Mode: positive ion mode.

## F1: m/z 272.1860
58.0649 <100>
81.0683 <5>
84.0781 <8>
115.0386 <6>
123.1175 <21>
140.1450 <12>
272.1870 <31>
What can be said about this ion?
Ion formula probably C14H26NO4+. The call may need more than this one scan. Confidence 0.63. Observed at 8.4 min.
Fragment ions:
  115.0386 = C5H7O3+ (C9H19NO lost)
  123.1175 = C9H15+ (C5H11NO4 lost)
  272.1870 = precursor

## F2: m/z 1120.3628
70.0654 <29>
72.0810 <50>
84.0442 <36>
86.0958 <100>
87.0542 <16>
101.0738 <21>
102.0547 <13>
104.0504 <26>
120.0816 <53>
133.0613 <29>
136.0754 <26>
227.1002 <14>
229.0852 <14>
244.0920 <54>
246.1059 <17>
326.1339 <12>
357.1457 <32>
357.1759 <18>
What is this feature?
Fragments with one fitting formula: 102.0547 C4H8NO2+, 87.0542 C3H7N2O+, 86.0958 C5H12N+, 84.0442 C4H6NO+, 72.0810 C4H10N+, 70.0654 C4H8N+. Observed at 13.1 min.

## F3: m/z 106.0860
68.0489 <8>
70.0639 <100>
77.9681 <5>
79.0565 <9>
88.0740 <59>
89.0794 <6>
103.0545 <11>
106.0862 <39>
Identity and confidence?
Losses from the precursor: H2O to 88.0740, 2 H2O to 70.0639. Observed at 8.7 min.

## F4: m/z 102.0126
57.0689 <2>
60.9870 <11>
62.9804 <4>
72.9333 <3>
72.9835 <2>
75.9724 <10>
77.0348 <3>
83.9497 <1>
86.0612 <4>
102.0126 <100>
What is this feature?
Reads as inorganic or metal-containing ion. Confidence 0.80. Observed at 27.3 min.

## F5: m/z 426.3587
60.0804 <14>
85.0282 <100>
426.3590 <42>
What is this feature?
Ion formula probably C25H48NO4+. The call may need more than this one scan. Confidence 0.58. Observed at 15.6 min.
Fragment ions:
  60.0804 = C3H10N+
  85.0282 = C4H5O2+
  426.3590 = precursor

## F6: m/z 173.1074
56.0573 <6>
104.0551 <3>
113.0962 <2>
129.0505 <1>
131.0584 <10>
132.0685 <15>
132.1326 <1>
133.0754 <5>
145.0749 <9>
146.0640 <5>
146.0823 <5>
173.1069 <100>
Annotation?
The ion is C11H13N2+. This scan alone may not settle the call. Observed at 9.1 min.

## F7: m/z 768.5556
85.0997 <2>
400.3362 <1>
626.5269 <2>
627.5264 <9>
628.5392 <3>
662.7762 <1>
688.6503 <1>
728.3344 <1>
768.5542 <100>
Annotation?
C43H79NO8P+; most likely C43H78NO8P as [M+H]+. No structure assigned. Likely class: Glycerophospholipids. Confidence 0.96. Observed at 15.5 min.
Fragment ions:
  626.5269 = C37H73NO4P+ (C6H6O4 lost)
  628.5392 = C37H75NO4P+ (C6H4O4 lost)
  768.5542 = precursor

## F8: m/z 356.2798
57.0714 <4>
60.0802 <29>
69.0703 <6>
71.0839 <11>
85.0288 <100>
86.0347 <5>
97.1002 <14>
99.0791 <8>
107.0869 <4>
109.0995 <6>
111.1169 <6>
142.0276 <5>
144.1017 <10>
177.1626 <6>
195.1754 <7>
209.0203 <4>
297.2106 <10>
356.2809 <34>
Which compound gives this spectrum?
C20H38NO4+; most likely C20H37NO4 as [M+H]+. No structure assigned. Likely class: Fatty Acyls. Confidence 0.90. Observed at 14.1 min.
Fragment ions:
  60.0802 = C3H10N+
  69.0703 = C5H9+
  85.0288 = C4H5O2+
  97.1002 = C7H13+
  111.1169 = C8H15+
  144.1017 = C7H14NO2+
  177.1626 = C13H21+ (C7H17NO4 lost)
  356.2809 = precursor

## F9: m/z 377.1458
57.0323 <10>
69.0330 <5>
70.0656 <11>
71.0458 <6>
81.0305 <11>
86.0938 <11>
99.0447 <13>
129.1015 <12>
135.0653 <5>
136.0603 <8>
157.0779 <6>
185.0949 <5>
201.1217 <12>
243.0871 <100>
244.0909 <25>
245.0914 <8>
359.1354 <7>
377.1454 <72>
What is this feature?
[M+H]+ of C17H20N4O6; best candidate, uncertain: Riboflavin, Cc1cc2nc3c(=O)[nH]c(=O)nc-3n(CC(O)C(O)C(O)CO)c2cc1C. Likely class: Pteridines and derivatives. This scan alone may not settle the call. Confidence 0.54. Observed at 8.5 min.
Fragment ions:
  69.0330 = C4H5O+
  70.0656 = C4H8N+
  99.0447 = C5H7O2+
  129.1015 = C6H13N2O+
  135.0653 = C5H11O4+
  136.0603 = C4H10NO4+
  185.0949 = C13H13O+ (C4H8N4O5 lost)
  359.1354 = C17H19N4O5+ (H2O lost)
  377.1454 = precursor
Chance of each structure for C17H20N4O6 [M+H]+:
  Riboflavin, Cc1cc2nc3c(=O)[nH]c(=O)nc-3n(CC(O)C(O)C(O)CO)c2cc1C 54%
  Cc1ccc2c(nc3c(=O)[nH]c(=O)nc-3n2CC(O)C(O)C(O)CO)c1C 9%
  C=c1nc2c(c(=O)[nH]1)=Nc1cc(C)c(O)cc1N2CC(O)C(O)C(O)CO 4%
  something else 33%

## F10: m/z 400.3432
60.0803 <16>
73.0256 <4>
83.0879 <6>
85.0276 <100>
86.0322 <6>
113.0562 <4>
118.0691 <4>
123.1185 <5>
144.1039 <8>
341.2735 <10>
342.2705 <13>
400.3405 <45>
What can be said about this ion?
Ion formula probably C23H46NO4+. The call may need more than this one scan. Confidence 0.70. Observed at 15.3 min.
Fragment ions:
  60.0803 = C3H10N+
  85.0276 = C4H5O2+
  400.3405 = precursor

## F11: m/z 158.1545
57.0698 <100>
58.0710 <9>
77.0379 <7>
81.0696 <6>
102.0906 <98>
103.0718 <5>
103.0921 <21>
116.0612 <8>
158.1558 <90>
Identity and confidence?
Losses from the precursor: C4H8 to 102.0906. Tentative formulas, best first: C9H20NO+, score 0.71. Top candidate: [M+H]+ of C9H19NO. Under C9H20NO+: assigned ions: 102.0906 C5H12NO+, 81.0696 C6H9+, 57.0698 C4H9+. Observed at 14.0 min.

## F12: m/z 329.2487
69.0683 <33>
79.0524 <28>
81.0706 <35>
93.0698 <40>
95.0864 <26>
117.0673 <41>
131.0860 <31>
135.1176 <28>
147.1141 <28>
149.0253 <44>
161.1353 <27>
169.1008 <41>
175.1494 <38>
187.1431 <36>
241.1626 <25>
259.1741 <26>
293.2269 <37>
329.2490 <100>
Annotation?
The ion is C22H33O2+. Observed at 16.1 min.

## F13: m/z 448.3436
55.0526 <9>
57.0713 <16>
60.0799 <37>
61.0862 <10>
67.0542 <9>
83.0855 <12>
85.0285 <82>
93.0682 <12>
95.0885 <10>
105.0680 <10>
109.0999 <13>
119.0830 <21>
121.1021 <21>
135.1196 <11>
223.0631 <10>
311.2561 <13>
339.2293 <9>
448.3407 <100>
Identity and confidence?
The ion is C27H46NO4+. Observed at 14.9 min.

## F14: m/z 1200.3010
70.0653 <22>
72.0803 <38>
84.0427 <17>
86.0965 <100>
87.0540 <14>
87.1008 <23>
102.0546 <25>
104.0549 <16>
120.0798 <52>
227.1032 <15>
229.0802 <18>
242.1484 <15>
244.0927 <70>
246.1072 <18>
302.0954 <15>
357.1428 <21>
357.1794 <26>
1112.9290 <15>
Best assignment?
Fragments with one fitting formula: 120.0798 C8H10N+, 102.0546 C4H8NO2+, 86.0965 C5H12N+, 72.0803 C4H10N+, 70.0653 C4H8N+. Observed at 12.6 min.

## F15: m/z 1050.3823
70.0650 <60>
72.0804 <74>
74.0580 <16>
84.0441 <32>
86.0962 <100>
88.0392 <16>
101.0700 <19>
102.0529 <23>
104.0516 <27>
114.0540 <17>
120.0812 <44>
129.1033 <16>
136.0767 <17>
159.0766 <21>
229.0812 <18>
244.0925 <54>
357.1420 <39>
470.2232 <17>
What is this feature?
Fragments with one fitting formula: 120.0812 C8H10N+, 114.0540 C5H8NO2+, 101.0700 C4H9N2O+, 88.0392 C3H6NO2+, 86.0962 C5H12N+, 84.0441 C4H6NO+, 72.0804 C4H10N+, 70.0650 C4H8N+. Observed at 12.6 min.

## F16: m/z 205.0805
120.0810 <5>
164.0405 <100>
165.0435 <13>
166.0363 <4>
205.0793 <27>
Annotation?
C11H13N2S+; most likely C11H12N2S as [M+H]+. No structure assigned. Confidence 0.77. Observed at 9.8 min.
Fragment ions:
  120.0810 = C8H10N+ (C3H3NS lost)
  164.0405 = C8H8N2S+•
  205.0793 = precursor
Chance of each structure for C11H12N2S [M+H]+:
  1-methyl-2-prop-2-enylsulfanylbenzimidazole, C=CCSc1nc2ccccc2n1C 21%
  something else 79%

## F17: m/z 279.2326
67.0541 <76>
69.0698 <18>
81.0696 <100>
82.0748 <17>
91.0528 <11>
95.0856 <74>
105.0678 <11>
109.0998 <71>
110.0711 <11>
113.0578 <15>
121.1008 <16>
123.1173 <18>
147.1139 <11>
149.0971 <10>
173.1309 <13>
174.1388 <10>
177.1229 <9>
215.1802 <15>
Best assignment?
The ion is C18H31O2+. Likely class: Fatty Acyls. This scan alone may not settle the call. Confidence 0.98. Observed at 14.9 min.
Fragment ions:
  67.0541 = C5H7+
  69.0698 = C5H9+
  81.0696 = C6H9+ (C12H22O2 lost)
  95.0856 = C7H11+ (C11H20O2 lost)
  121.1008 = C9H13+ (C9H18O2 lost)
  123.1173 = C9H15+ (C9H16O2 lost)
  215.1802 = C16H23+ (C2H8O2 lost)

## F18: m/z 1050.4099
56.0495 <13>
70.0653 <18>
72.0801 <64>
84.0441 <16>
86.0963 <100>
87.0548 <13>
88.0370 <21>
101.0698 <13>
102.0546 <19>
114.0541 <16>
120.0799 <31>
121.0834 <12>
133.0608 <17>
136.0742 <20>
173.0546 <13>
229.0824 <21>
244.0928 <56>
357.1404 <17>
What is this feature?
Fragments with one fitting formula: 173.0546 C6H9N2O4+, 120.0799 C8H10N+, 114.0541 C5H8NO2+, 102.0546 C4H8NO2+, 101.0698 C4H9N2O+, 87.0548 C3H7N2O+, 86.0963 C5H12N+, 84.0441 C4H6NO+, 72.0801 C4H10N+, 70.0653 C4H8N+, 56.0495 C3H6N+. Observed at 12.5 min.

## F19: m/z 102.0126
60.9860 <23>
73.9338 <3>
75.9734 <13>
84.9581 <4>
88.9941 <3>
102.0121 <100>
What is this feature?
Reads as inorganic or metal-containing ion. This scan alone may not settle the call. Confidence 0.78. Observed at 26.7 min.

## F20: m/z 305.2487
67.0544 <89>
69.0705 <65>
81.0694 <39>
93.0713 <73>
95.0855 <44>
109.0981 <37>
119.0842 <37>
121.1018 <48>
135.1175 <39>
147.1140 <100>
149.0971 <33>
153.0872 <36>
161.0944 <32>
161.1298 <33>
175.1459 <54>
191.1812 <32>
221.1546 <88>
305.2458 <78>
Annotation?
The ion is C20H33O2+. Observed at 16.4 min.

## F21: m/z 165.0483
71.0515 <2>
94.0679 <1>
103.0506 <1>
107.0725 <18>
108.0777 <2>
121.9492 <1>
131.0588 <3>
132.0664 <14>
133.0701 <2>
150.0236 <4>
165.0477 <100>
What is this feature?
C8H9N2S+; most likely C8H8N2S as [M+H]+. No structure assigned. This scan alone may not settle the call. Confidence 0.84. Observed at 10.1 min.
Fragment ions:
  107.0725 = C7H9N+•
  150.0236 = C7H6N2S+•
  165.0477 = precursor

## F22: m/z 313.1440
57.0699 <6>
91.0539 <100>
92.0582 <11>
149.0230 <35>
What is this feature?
Likely Benzyl butyl phthalate, CCCCOC(=O)c1ccccc1C(=O)OCc1ccccc1 or a close isomer (C19H20O4, [M+H]+). Likely class: Benzene and substituted derivatives. Confidence 0.84. Observed at 15.1 min.
Fragment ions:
  57.0699 = C4H9+
  91.0539 = C7H7+
  149.0230 = C8H5O3+ (C11H16O lost)
Chance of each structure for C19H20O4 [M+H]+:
  Benzyl butyl phthalate, CCCCOC(=O)c1ccccc1C(=O)OCc1ccccc1 84%
  something else 16%

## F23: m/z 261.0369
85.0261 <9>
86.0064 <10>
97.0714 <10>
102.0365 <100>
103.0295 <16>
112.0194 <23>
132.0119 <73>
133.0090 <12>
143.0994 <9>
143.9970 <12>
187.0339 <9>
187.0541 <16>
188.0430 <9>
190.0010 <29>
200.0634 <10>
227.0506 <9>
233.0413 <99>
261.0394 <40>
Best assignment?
Losses from the precursor: CO to 233.0413. Tentative formulas, best first: C9H13N2O3S2+, score 0.36. Observed at 9.1 min.

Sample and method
Sample origin: Homo sapiens
MS platform: 6545 Q-TOF LC/MS
Material: lung cancer cell lysate
Strain: A549
Project: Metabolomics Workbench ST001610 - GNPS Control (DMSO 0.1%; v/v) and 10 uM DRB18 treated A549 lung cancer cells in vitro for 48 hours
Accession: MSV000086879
